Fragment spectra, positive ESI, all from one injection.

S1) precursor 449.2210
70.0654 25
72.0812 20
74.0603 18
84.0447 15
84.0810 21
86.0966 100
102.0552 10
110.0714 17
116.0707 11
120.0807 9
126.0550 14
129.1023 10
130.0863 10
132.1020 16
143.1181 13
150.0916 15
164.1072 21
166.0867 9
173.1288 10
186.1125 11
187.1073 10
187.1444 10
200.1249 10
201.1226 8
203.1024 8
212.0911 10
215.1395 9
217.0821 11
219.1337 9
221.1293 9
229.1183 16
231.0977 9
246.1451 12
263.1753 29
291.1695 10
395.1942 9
Low-mass fragments fit 116.0707 C5H10NO2+, 102.0552 C4H8NO2+, 86.0966 C5H12N+, 84.0810 C5H10N+, 84.0447 C4H6NO+, 74.0603 C3H8NO+, 72.0812 C4H10N+, 70.0654 C4H8N+. Often a marker: 86.0966 (leucine or isoleucine immonium), 84.0810 (lysine or pipecolate immonium), 70.0654 (proline immonium); isomers are possible. No confident formula. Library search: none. It comes off at 0.6 min.

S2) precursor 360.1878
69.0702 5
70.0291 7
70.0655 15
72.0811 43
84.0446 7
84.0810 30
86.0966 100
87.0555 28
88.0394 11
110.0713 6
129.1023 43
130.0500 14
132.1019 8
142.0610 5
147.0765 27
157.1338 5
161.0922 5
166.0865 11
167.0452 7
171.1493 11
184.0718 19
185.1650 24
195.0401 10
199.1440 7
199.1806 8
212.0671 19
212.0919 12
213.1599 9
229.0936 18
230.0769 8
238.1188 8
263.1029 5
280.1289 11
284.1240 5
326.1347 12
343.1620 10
Tentatively Asn-Asn-Ile, CCC(C)C(NC(=O)C(CC(N)=O)NC(=O)C(N)CC(N)=O)C(=O)O or a related isomer (C14H25N5O6, [M+H]+). Estimated probability 0.51. It comes off at 0.6 min.
Fragment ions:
- 69.0702: C5H9+
- 70.0291: C3H4NO+
- 70.0655: C4H8N+
- 72.0811: C4H10N+
- 84.0446: C4H6NO+
- 84.0810: C5H10N+
- 86.0966: C5H12N+
- 87.0555: C3H7N2O+
- 88.0394: C3H6NO2+
- 110.0713: C5H8N3+
- 130.0500: C5H8NO3+
- 132.1019: C6H14NO2+
- 142.0610: C5H8N3O2+
- 147.0765: C5H11N2O3+
- 157.1338: C8H17N2O+
- 161.0922: C6H13N2O3+ (C8H13N3O3 lost)
- 166.0865: C9H12NO2+ (C5H14N4O4 lost)
- 167.0452: C7H7N2O3+ (C7H19N3O3 lost)
- 171.1493: C9H19N2O+ (C5H7N3O5 lost)
- 184.0718: C7H10N3O3+ (C7H16N2O3 lost)
- 185.1650: C10H21N2O+ (C4H5N3O5 lost)
- 195.0401: C8H7N2O4+ (C6H19N3O2 lost)
- 199.1440: C10H19N2O2+ (C4H7N3O4 lost)
- 199.1806: C11H23N2O+ (C3H3N3O5 lost)
- 212.0671: C8H10N3O4+ (C6H16N2O2 lost)
- 212.0919: C10H14NO4+ (C4H12N4O2 lost)
- 213.1599: C11H21N2O2+ (C3H5N3O4 lost)
- 229.0936: C8H13N4O4+ (C6H13NO2 lost)
- 230.0769: C8H12N3O5+ (C6H14N2O lost)
- 238.1188: C11H16N3O3+ (C3H10N2O3 lost)
- 263.1029: C13H15N2O4+ (CH11N3O2 lost)
- 280.1289: C13H18N3O4+ (CH8N2O2 lost)
- 284.1240: C12H18N3O5+ (C2H8N2O lost)
- 343.1620: C14H23N4O6+ (NH3 lost)
Possible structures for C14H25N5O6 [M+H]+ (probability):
- 21% Asn-Asn-Ile, CCC(C)C(NC(=O)C(CC(N)=O)NC(=O)C(N)CC(N)=O)C(=O)O
- 6% Asn-Asn-Leu, CC(C)CC(NC(=O)C(CC(N)=O)NC(=O)C(N)CC(N)=O)C(=O)O
- 73% other

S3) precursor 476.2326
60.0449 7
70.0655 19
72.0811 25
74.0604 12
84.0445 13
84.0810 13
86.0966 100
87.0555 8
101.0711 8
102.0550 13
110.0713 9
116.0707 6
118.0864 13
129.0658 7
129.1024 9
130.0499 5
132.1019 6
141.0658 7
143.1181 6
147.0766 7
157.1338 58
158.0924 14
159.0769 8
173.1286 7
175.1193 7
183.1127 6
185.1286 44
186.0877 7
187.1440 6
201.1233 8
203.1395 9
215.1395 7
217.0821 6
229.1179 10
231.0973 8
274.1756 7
Low-mass fragments fit 158.0924 C6H12N3O2+, 147.0766 C5H11N2O3+, 141.0658 C6H9N2O2+, 130.0499 C5H8NO3+, 129.0658 C5H9N2O2+, 118.0864 C5H12NO2+, 116.0707 C5H10NO2+, 102.0550 C4H8NO2+, 101.0711 C4H9N2O+, 87.0555 C3H7N2O+, 86.0966 C5H12N+, 84.0810 C5H10N+, 84.0445 C4H6NO+, 74.0604 C3H8NO+, 72.0811 C4H10N+, 70.0655 C4H8N+, 60.0449 C2H6NO+. Often a marker: 86.0966 (leucine or isoleucine immonium), 70.0655 (proline immonium); isomers are possible. No confident formula. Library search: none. It comes off at 0.6 min.

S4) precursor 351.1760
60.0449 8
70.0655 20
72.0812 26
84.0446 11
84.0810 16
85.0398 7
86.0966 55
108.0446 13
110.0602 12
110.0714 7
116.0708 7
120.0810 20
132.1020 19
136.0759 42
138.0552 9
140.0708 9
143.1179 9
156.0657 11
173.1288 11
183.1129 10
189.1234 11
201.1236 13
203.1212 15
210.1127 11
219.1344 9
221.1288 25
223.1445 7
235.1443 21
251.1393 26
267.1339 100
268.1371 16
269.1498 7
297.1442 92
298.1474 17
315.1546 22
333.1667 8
Ion C14H27N2O8+, likely [M+H]+ of C14H26N2O8; structure open. Class: Carboxylic acids and derivatives. Estimated probability 0.88. It comes off at 0.7 min.
Fragment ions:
- 60.0449: C2H6NO+
- 70.0655: C4H8N+
- 72.0812: C4H10N+
- 84.0446: C4H6NO+
- 84.0810: C5H10N+
- 85.0398: C3H5N2O+
- 86.0966: C5H12N+
- 108.0446: C6H6NO+
- 110.0602: C6H8NO+
- 116.0708: C5H10NO2+
- 132.1020: C6H14NO2+
- 136.0759: C8H10NO+
- 138.0552: C7H8NO2+
- 140.0708: C7H10NO2+
- 143.1179: C7H15N2O+
- 156.0657: C7H10NO3+ (C7H17NO5 lost)
- 173.1288: C8H17N2O2+ (C6H10O6 lost)
- 183.1129: C9H15N2O2+ (C5H12O6 lost)
- 189.1234: C8H17N2O3+ (C6H10O5 lost)
- 201.1236: C9H17N2O3+ (C5H10O5 lost)
- 210.1127: C11H16NO3+ (C3H11NO5 lost)
- 219.1344: C9H19N2O4+ (C5H8O4 lost)
- 221.1288: C12H17N2O2+ (C2H10O6 lost)
- 223.1445: C12H19N2O2+ (C2H8O6 lost)
- 235.1443: C13H19N2O2+ (CH8O6 lost)
- 251.1393: C13H19N2O3+ (CH8O5 lost)
- 267.1339: C13H19N2O4+ (CH8O4 lost)
- 269.1498: C13H21N2O4+ (CH6O4 lost)
- 297.1442: C14H21N2O5+ (3 H2O lost)
- 315.1546: C14H23N2O6+ (2 H2O lost)
- 333.1667: C14H25N2O7+ (H2O lost)
Possible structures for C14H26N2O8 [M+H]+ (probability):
- 10% CC(C)CC(NC(=O)CNCC(=O)C(O)C(O)C(O)CO)C(=O)O (in silico)
- 3% CCC(C)C(NC(=O)CNCC(=O)C(O)C(O)C(O)CO)C(=O)O (in silico)
- 87% other

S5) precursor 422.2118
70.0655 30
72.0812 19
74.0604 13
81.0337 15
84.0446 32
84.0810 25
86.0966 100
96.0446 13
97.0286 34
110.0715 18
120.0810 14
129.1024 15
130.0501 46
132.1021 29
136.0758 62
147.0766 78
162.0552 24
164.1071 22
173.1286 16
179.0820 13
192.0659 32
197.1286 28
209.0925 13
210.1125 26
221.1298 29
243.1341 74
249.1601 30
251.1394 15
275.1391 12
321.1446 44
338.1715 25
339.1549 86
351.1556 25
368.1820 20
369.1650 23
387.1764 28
Neutral losses: H2O + NH3 to 387.1764, 3 H2O to 368.1820. Low-mass fragments fit 147.0766 C5H11N2O3+, 130.0501 C5H8NO3+, 96.0446 C5H6NO+, 86.0966 C5H12N+, 84.0810 C5H10N+, 84.0446 C4H6NO+, 74.0604 C3H8NO+, 72.0812 C4H10N+, 70.0655 C4H8N+. Often a marker: 86.0966 (leucine or isoleucine immonium), 84.0810 (lysine or pipecolate immonium), 84.0446 (glutamate or glutamine fragment); isomers are possible. Tentative formulas, best first: C17H32N3O9+ (score 0.27, explains 100%). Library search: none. It comes off at 0.7 min.

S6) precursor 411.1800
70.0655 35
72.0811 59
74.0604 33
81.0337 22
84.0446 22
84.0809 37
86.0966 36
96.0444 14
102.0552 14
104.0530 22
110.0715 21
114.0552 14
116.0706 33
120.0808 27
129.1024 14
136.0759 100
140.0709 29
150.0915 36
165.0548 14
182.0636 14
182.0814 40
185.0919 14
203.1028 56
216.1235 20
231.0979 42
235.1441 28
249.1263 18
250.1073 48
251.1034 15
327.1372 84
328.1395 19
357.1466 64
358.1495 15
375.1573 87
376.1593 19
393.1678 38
Neutral losses: C6H10O5 to 249.1263. Low-mass fragments fit 140.0709 C7H10NO2+, 116.0706 C5H10NO2+, 114.0552 C5H8NO2+, 102.0552 C4H8NO2+, 86.0966 C5H12N+, 84.0809 C5H10N+, 84.0446 C4H6NO+, 81.0337 C5H5O+, 74.0604 C3H8NO+, 72.0811 C4H10N+, 70.0655 C4H8N+. Often a marker: 86.0966 (leucine or isoleucine immonium), 84.0809 (lysine or pipecolate immonium), 84.0446 (glutamate or glutamine fragment); isomers are possible. Tentative formulas, best first: C16H31N2O8S+ (score 0.15, explains 100%). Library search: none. It comes off at 0.6 min.

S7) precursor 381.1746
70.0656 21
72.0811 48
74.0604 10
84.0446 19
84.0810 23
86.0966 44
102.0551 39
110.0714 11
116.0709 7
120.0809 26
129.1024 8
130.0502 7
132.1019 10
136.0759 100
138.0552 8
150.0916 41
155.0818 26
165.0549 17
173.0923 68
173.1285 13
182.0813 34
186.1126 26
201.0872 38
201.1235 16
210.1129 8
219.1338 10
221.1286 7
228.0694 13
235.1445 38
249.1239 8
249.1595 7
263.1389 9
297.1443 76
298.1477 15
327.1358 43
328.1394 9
Low-mass fragments fit 173.0923 C7H13N2O3+, 130.0502 C5H8NO3+, 116.0709 C5H10NO2+, 102.0551 C4H8NO2+, 86.0966 C5H12N+, 84.0810 C5H10N+, 84.0446 C4H6NO+, 74.0604 C3H8NO+, 72.0811 C4H10N+, 70.0656 C4H8N+. Often a marker: 86.0966 (leucine or isoleucine immonium), 84.0810 (lysine or pipecolate immonium), 84.0446 (glutamate or glutamine fragment); isomers are possible. No confident formula. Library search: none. It comes off at 0.6 min.

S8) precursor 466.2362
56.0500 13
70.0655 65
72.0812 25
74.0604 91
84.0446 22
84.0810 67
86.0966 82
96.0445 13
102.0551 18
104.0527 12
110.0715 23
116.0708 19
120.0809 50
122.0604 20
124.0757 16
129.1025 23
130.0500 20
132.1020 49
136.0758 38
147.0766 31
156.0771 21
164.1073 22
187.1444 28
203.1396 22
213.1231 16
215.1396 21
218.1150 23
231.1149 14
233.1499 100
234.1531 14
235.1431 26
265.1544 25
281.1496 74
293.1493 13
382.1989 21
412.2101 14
Low-mass fragments fit 147.0766 C5H11N2O3+, 130.0500 C5H8NO3+, 122.0604 C7H8NO+, 116.0708 C5H10NO2+, 102.0551 C4H8NO2+, 86.0966 C5H12N+, 84.0810 C5H10N+, 84.0446 C4H6NO+, 74.0604 C3H8NO+, 72.0812 C4H10N+, 70.0655 C4H8N+, 56.0500 C3H6N+. Often a marker: 86.0966 (leucine or isoleucine immonium), 84.0810 (lysine or pipecolate immonium), 84.0446 (glutamate or glutamine fragment); isomers are possible. Tentative formulas, best first: C23H36N3O5S+ (score 0.09, explains 100%). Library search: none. It comes off at 0.6 min.

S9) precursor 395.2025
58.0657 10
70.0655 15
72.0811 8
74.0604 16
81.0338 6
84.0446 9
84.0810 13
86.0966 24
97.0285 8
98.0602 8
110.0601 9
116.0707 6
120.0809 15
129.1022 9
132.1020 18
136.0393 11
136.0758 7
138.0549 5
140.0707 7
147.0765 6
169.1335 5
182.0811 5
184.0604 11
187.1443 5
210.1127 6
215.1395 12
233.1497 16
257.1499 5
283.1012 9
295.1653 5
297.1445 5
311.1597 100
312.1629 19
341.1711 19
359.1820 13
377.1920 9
Ion C16H31N2O9+, likely [M+H]+ of C16H30N2O9; structure open. Class: Carboxylic acids and derivatives. Estimated probability 0.85. It comes off at 0.6 min.
Fragment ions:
- 58.0657: C3H8N+
- 70.0655: C4H8N+
- 72.0811: C4H10N+
- 74.0604: C3H8NO+
- 81.0338: C5H5O+
- 84.0446: C4H6NO+
- 84.0810: C5H10N+
- 86.0966: C5H12N+
- 97.0285: C5H5O2+
- 98.0602: C5H8NO+
- 110.0601: C6H8NO+
- 116.0707: C5H10NO2+
- 132.1020: C6H14NO2+
- 136.0393: C7H6NO2+
- 136.0758: C8H10NO+
- 138.0549: C7H8NO2+
- 140.0707: C7H10NO2+
- 147.0765: C5H11N2O3+
- 169.1335: C9H17N2O+
- 182.0811: C9H12NO3+
- 184.0604: C8H10NO4+
- 187.1443: C9H19N2O2+
- 210.1127: C11H16NO3+ (C5H15NO6 lost)
- 215.1395: C10H19N2O3+ (C6H12O6 lost)
- 233.1497: C10H21N2O4+ (C6H10O5 lost)
- 257.1499: C12H21N2O4+ (C4H10O5 lost)
- 283.1012: C10H19O9+ (C6H12N2 lost)
- 295.1653: C15H23N2O4+ (CH8O5 lost)
- 297.1445: C14H21N2O5+ (C2H10O4 lost)
- 311.1597: C15H23N2O5+ (CH8O4 lost)
- 341.1711: C16H25N2O6+ (3 H2O lost)
- 359.1820: C16H27N2O7+ (2 H2O lost)
- 377.1920: C16H29N2O8+ (H2O lost)

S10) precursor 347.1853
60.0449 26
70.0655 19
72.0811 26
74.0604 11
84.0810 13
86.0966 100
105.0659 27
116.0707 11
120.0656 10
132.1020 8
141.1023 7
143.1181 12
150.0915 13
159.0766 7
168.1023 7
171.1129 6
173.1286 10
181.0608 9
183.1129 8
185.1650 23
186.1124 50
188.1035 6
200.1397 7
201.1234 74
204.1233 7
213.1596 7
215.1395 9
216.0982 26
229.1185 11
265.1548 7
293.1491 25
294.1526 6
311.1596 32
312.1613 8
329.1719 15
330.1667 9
Low-mass fragments fit 159.0766 C6H11N2O3+, 116.0707 C5H10NO2+, 105.0659 C3H9N2O2+, 86.0966 C5H12N+, 84.0810 C5H10N+, 74.0604 C3H8NO+, 72.0811 C4H10N+, 70.0655 C4H8N+, 60.0449 C2H6NO+. Often a marker: 86.0966 (leucine or isoleucine immonium), 70.0655 (proline immonium); isomers are possible. No confident formula. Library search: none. It comes off at 0.6 min.

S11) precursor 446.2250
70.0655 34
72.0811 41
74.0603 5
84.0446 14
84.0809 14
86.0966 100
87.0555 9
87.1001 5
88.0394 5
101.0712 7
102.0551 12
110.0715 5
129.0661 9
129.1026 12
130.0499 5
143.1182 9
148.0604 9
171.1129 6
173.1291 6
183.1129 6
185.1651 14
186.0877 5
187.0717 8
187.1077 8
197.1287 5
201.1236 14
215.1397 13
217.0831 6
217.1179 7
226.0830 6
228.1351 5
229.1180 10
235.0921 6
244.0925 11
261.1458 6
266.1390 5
Best ion formula, uncertain: C18H32N5O8+. This ion alone may not settle the call. Estimated probability 0.61. It comes off at 0.7 min.
Fragment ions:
- 70.0655: C4H8N+
- 72.0811: C4H10N+
- 74.0603: C3H8NO+
- 84.0446: C4H6NO+
- 84.0809: C5H10N+
- 86.0966: C5H12N+
- 87.0555: C3H7N2O+
- 88.0394: C3H6NO2+
- 101.0712: C4H9N2O+
- 102.0551: C4H8NO2+
- 110.0715: C5H8N3+
- 129.0661: C5H9N2O2+
- 130.0499: C5H8NO3+
- 143.1182: C7H15N2O+
- 148.0604: C5H10NO4+
- 171.1129: C8H15N2O2+
- 173.1291: C8H17N2O2+
- 183.1129: C9H15N2O2+
- 185.1651: C10H21N2O+
- 186.0877: C7H12N3O3+
- 187.0717: C7H11N2O4+
- 187.1077: C8H15N2O3+
- 197.1287: C10H17N2O2+
- 201.1236: C9H17N2O3+
- 215.1397: C10H19N2O3+
- 217.0831: C8H13N2O5+
- 217.1179: C9H17N2O4+
- 226.0830: C9H12N3O4+
- 228.1351: C10H18N3O3+
- 229.1180: C10H17N2O4+
- 235.0921: C8H15N2O6+
- 244.0925: C9H14N3O5+
- 261.1458: C11H21N2O5+ (C7H11N3O3 lost)

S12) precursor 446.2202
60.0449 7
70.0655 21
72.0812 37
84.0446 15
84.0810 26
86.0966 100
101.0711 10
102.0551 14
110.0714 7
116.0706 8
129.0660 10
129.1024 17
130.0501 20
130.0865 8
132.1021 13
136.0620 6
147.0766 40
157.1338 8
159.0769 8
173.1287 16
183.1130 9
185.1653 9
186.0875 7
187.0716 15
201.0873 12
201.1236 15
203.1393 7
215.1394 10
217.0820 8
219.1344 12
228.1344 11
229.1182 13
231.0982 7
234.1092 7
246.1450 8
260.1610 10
Low-mass fragments fit 147.0766 C5H11N2O3+, 130.0501 C5H8NO3+, 129.0660 C5H9N2O2+, 116.0706 C5H10NO2+, 102.0551 C4H8NO2+, 101.0711 C4H9N2O+, 86.0966 C5H12N+, 84.0810 C5H10N+, 84.0446 C4H6NO+, 72.0812 C4H10N+, 70.0655 C4H8N+, 60.0449 C2H6NO+. Often a marker: 86.0966 (leucine or isoleucine immonium), 84.0810 (lysine or pipecolate immonium), 84.0446 (glutamate or glutamine fragment); isomers are possible. No confident formula. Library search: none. It comes off at 0.5 min.

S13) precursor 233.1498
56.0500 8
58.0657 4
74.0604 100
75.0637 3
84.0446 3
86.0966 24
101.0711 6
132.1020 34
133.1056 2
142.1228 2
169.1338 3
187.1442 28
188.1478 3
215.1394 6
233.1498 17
Ion C10H21N2O4+, likely [M+H]+ of C10H20N2O4; structure open. Estimated probability 0.99. It comes off at 0.6 min.
Fragment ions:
- 56.0500: C3H6N+ (C7H15NO4 lost)
- 74.0604: C3H8NO+ (C7H13NO3 lost)
- 86.0966: C5H12N+ (C5H9NO4 lost)
- 101.0711: C4H9N2O+ (C6H12O3 lost)
- 132.1020: C6H14NO2+ (C4H7NO2 lost)
- 187.1442: C9H19N2O2+ (CH2O2 lost)
- 215.1394: C10H19N2O3+ (H2O lost)
- 233.1498: C10H21N2O4+ precursor
Possible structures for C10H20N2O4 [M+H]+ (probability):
- 30% Threonylleucine, CC(C)CC(NC(=O)C(N)C(C)O)C(=O)O
- 10% Thr-Ile, CCC(C)C(NC(=O)C(N)C(C)O)C(=O)O
- 60% other

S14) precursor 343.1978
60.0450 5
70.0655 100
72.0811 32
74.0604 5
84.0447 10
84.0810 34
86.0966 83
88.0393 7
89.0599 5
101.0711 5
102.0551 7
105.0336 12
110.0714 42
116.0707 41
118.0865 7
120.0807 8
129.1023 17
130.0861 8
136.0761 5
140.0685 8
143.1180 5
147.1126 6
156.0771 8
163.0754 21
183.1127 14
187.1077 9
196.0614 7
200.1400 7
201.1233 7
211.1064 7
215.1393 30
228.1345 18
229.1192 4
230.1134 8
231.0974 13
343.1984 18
Tentatively Leu-Asn-Pro, CC(C)CC(N)C(=O)NC(CC(N)=O)C(=O)N1CCCC1C(=O)O or a related isomer (C15H26N4O5, [M+H]+). Estimated probability 0.51. It comes off at 0.7 min.
Fragment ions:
- 60.0450: C2H6NO+
- 70.0655: C4H8N+
- 72.0811: C4H10N+
- 74.0604: C3H8NO+
- 84.0447: C4H6NO+
- 84.0810: C5H10N+
- 86.0966: C5H12N+
- 88.0393: C3H6NO2+
- 89.0599: C4H9O2+
- 101.0711: C4H9N2O+
- 102.0551: C4H8NO2+
- 105.0336: C7H5O+
- 110.0714: C5H8N3+
- 116.0707: C5H10NO2+
- 118.0865: C5H12NO2+
- 130.0861: C6H12NO2+
- 136.0761: C8H10NO+
- 143.1180: C7H15N2O+
- 147.1126: C6H15N2O2+ (C9H12N2O3 lost)
- 156.0771: C6H10N3O2+ (C9H17NO3 lost)
- 163.0754: C10H11O2+ (C5H16N4O3 lost)
- 183.1127: C9H15N2O2+ (C6H12N2O3 lost)
- 187.1077: C8H15N2O3+ (C7H12N2O2 lost)
- 196.0614: C9H10NO4+ (C6H17N3O lost)
- 200.1400: C9H18N3O2+ (C6H9NO3 lost)
- 201.1233: C9H17N2O3+ (C6H10N2O2 lost)
- 215.1393: C10H19N2O3+ (C5H8N2O2 lost)
- 228.1345: C10H18N3O3+ (C5H9NO2 lost)
- 229.1192: C10H17N2O4+ (C5H10N2O lost)
- 230.1134: C9H16N3O4+ (C6H11NO lost)
- 231.0974: C9H15N2O5+ (C6H12N2 lost)
- 343.1984: C15H27N4O5+ precursor
Possible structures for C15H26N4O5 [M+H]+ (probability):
- 38% Leu-Asn-Pro, CC(C)CC(N)C(=O)NC(CC(N)=O)C(=O)N1CCCC1C(=O)O
- 7% Ile-Asn-Pro, CCC(C)C(N)C(=O)NC(CC(N)=O)C(=O)N1CCCC1C(=O)O
- 55% other

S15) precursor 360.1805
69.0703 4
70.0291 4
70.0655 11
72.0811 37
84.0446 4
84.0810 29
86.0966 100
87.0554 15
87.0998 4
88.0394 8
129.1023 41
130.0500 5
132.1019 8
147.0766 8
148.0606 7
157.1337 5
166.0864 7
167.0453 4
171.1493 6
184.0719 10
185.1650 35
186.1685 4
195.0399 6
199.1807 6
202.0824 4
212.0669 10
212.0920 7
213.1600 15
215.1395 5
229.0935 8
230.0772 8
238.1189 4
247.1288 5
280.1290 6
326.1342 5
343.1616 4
Composition C20H26NO5+; not identified further. Class: Benzene and substituted derivatives. A better scan would help confirm this. Estimated probability 0.96. It comes off at 0.6 min.
Fragment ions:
- 166.0864: C9H12NO2+ (C11H14O3 lost)
- 212.0669: C10H12O5+•
- 212.0920: C10H14NO4+ (C10H12O lost)

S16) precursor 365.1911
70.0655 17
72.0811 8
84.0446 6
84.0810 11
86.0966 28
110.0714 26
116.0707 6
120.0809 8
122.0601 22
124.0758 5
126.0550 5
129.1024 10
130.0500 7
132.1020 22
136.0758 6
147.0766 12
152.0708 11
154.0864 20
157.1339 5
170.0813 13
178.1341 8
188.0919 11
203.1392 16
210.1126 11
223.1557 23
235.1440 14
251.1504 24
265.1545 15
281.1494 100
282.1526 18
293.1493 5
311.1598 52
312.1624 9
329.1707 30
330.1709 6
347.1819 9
Best ion formula, uncertain: C15H29N2O8+. Estimated probability 0.52. It comes off at 0.6 min.
Fragment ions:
- 70.0655: C4H8N+
- 72.0811: C4H10N+
- 84.0446: C4H6NO+
- 84.0810: C5H10N+
- 86.0966: C5H12N+
- 116.0707: C5H10NO2+
- 122.0601: C7H8NO+
- 124.0758: C7H10NO+
- 126.0550: C6H8NO2+
- 130.0500: C5H8NO3+
- 132.1020: C6H14NO2+
- 136.0758: C8H10NO+
- 147.0766: C5H11N2O3+
- 152.0708: C8H10NO2+
- 154.0864: C8H12NO2+
- 157.1339: C8H17N2O+
- 170.0813: C8H12NO3+ (C7H17NO5 lost)
- 188.0919: C8H14NO4+ (C7H15NO4 lost)
- 203.1392: C9H19N2O3+ (C6H10O5 lost)
- 223.1557: C13H21NO2+•
- 235.1440: C13H19N2O2+ (C2H10O6 lost)
- 251.1504: C11H23O6+ (C4H6N2O2 lost)
- 265.1545: C14H21N2O3+ (CH8O5 lost)
- 281.1494: C14H21N2O4+ (CH8O4 lost)
- 293.1493: C15H21N2O4+ (H8O4 lost)
- 311.1598: C15H23N2O5+ (3 H2O lost)
- 329.1707: C15H25N2O6+ (2 H2O lost)
- 347.1819: C15H27N2O7+ (H2O lost)

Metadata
Source: Mus musculus
Mass spectrometer: Q Exactive
Study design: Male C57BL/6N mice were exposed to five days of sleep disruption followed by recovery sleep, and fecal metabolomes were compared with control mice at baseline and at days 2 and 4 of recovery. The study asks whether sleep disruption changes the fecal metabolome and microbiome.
Method: C18 UHPLC, Q Exactive, positive mode
Strain: C57BL/6N
Material: feces
Title: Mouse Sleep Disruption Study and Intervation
